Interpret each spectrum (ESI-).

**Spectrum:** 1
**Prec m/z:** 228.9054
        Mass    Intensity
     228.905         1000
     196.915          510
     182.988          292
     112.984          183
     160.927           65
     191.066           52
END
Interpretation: Reads as inorganic or metal-containing ion. Confidence 0.80. Eluted at 1380 s. Energy setting: 21.5.

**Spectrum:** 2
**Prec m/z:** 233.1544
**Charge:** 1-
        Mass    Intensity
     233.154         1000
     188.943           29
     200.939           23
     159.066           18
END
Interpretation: Reads as inorganic or metal-containing ion. A better scan would help confirm this. Confidence 0.78. Eluted at 1381 s. Energy setting: 21.5.

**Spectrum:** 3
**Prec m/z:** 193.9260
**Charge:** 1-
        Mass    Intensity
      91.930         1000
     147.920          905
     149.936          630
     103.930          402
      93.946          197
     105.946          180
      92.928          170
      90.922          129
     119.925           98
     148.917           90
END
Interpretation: Reads as inorganic or metal-containing ion. Confidence 0.80. Eluted at 1382 s. Energy setting: 21.5.

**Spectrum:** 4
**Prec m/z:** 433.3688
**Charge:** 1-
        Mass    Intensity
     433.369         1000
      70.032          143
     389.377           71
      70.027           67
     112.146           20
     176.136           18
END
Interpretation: Composition C28H49O3-; not identified further. A better scan would help confirm this. Eluted at 1382 s. Energy setting: 21.5.

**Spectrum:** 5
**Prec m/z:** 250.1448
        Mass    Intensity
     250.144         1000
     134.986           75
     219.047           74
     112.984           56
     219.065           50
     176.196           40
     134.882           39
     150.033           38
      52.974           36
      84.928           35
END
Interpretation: Reads as inorganic or metal-containing ion. A better scan would help confirm this. Confidence 0.78. Eluted at 1382 s. Energy setting: 21.5.

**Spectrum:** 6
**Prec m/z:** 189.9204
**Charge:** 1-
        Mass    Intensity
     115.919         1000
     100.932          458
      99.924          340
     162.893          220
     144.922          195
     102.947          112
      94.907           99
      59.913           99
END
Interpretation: Reads as inorganic or metal-containing ion. Confidence 0.80. Eluted at 1383 s. Energy setting: 21.5.

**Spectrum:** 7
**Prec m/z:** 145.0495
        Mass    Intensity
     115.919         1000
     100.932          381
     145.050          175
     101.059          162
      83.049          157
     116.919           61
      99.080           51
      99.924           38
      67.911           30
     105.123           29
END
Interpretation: Reads as inorganic or metal-containing ion. Confidence 0.80. The spectrum may be mixed. Eluted at 1383 s. Energy setting: 21.5.

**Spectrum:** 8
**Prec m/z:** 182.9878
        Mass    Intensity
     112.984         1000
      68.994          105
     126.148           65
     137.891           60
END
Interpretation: Reads as inorganic or metal-containing ion. A better scan would help confirm this. Confidence 0.78. Eluted at 1383 s. Energy setting: 21.5.

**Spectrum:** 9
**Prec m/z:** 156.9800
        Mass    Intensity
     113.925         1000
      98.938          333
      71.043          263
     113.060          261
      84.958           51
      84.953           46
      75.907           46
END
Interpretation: Reads as inorganic or metal-containing ion. Confidence 0.80. Eluted at 1384 s. Energy setting: 21.5.

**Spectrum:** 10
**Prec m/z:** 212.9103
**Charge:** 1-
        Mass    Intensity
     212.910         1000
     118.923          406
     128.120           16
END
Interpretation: Reads as inorganic or metal-containing ion. A better scan would help confirm this. Confidence 0.78. Eluted at 1384 s. Energy setting: 21.5.

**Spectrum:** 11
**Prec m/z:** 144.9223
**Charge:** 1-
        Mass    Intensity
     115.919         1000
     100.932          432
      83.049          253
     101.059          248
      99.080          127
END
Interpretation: Reads as inorganic or metal-containing ion. Confidence 0.80. Eluted at 1385 s. Energy setting: 21.5.

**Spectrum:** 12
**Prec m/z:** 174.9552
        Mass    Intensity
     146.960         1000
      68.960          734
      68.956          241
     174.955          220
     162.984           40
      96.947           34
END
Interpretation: Reads as inorganic or metal-containing ion. Confidence 0.80. Eluted at 1386 s. Energy setting: 21.5.

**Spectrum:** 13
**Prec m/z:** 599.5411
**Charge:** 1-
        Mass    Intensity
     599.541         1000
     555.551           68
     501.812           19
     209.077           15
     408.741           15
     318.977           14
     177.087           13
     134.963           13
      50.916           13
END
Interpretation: Reads as inorganic or metal-containing ion. Confidence 0.65. Eluted at 1386 s. Energy setting: 21.5.

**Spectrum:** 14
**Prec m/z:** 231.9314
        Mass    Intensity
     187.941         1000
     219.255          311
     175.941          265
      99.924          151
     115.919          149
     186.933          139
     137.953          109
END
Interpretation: Reads as inorganic or metal-containing ion. Confidence 0.80. Eluted at 1387 s. Energy setting: 21.5.

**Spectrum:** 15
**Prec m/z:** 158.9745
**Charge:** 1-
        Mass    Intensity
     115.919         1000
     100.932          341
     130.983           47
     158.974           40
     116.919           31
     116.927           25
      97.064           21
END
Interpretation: Reads as inorganic or metal-containing ion. Confidence 0.80. Eluted at 1389 s. Energy setting: 21.5.

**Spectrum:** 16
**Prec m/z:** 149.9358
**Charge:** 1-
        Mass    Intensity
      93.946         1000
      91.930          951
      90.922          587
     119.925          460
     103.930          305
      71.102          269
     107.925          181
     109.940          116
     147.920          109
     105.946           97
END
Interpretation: Reads as inorganic or metal-containing ion. Confidence 0.80. Eluted at 1390 s. Energy setting: 21.5.

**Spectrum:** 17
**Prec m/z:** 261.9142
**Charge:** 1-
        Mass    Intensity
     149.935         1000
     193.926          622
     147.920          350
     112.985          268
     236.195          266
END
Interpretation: Reads as inorganic or metal-containing ion. Confidence 0.65. Eluted at 1390 s. Energy setting: 21.5.

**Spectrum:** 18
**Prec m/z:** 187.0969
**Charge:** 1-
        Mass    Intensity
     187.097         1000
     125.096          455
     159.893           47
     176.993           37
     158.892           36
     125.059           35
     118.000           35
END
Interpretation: Reads as inorganic or metal-containing ion. A better scan would help confirm this. Confidence 0.78. Eluted at 1390 s. Energy setting: 21.5.

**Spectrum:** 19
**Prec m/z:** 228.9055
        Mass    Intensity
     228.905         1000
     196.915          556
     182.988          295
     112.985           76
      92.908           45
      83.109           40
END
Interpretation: Reads as inorganic or metal-containing ion. Confidence 0.80. Eluted at 1391 s. Energy setting: 21.5.

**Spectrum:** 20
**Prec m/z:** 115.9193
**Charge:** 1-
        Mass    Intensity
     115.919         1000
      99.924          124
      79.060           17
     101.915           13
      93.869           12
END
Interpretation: Reads as inorganic or metal-containing ion. Confidence 0.65. Eluted at 1391 s. Energy setting: 21.5.

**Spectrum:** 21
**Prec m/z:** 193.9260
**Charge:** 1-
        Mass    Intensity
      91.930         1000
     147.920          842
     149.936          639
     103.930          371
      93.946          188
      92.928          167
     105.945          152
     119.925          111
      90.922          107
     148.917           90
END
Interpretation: Reads as inorganic or metal-containing ion. Confidence 0.80. Eluted at 1393 s. Energy setting: 21.5.

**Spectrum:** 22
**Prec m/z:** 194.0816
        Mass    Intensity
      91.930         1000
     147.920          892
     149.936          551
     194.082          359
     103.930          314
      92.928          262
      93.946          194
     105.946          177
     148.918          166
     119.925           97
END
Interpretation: Reads as inorganic or metal-containing ion. Confidence 0.80. The spectrum may be mixed. Eluted at 1393 s. Energy setting: 21.5.

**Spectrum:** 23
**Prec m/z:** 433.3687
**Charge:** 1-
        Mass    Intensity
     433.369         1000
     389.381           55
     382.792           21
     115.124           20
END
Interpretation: Composition C28H49O3-; not identified further. A better scan would help confirm this. Eluted at 1393 s. Energy setting: 21.5.

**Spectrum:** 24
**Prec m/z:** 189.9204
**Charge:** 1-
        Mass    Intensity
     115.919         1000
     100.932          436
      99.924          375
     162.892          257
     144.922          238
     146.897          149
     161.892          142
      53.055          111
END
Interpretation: Reads as inorganic or metal-containing ion. Confidence 0.80. Eluted at 1393 s. Energy setting: 21.5.

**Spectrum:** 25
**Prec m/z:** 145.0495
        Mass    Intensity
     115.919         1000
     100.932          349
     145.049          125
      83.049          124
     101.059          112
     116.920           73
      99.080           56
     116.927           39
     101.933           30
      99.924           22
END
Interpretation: Reads as inorganic or metal-containing ion. Confidence 0.80. The spectrum may be mixed. Eluted at 1394 s. Energy setting: 21.5.

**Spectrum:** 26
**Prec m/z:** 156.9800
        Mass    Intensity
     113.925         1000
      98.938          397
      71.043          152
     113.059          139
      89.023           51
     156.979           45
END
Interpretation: Reads as inorganic or metal-containing ion. Confidence 0.80. Eluted at 1394 s. Energy setting: 21.5.

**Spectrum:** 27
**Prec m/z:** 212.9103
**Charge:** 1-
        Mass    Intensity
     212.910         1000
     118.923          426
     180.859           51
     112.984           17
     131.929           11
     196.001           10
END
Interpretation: Reads as inorganic or metal-containing ion. Confidence 0.80. Eluted at 1395 s. Energy setting: 21.5.

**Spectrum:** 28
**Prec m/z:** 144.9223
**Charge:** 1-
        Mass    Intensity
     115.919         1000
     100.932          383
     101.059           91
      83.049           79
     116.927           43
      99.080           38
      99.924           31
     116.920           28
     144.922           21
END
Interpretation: Reads as inorganic or metal-containing ion. Confidence 0.80. Eluted at 1395 s. Energy setting: 21.5.

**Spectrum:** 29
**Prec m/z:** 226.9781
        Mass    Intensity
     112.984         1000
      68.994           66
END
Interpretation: Reads as inorganic or metal-containing ion. Confidence 0.65. Eluted at 1396 s. Energy setting: 21.5.

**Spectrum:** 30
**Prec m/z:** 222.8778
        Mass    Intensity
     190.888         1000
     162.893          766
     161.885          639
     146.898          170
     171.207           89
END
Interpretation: Reads as inorganic or metal-containing ion. Confidence 0.80. Eluted at 1396 s. Energy setting: 21.5.

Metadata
Species: Solanum lycopersicum
MS platform: Thermo Q Exactive Plus Orbitrap
Preparation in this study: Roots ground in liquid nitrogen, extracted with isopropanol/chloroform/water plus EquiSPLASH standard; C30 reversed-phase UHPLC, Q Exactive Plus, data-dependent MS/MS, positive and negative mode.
Treatment: hypoxia (48 h waterlogging)
Strain: Moneymaker
Method: C30 reversed phase, negative mode
Extract: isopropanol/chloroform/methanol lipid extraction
Material: roots
Project: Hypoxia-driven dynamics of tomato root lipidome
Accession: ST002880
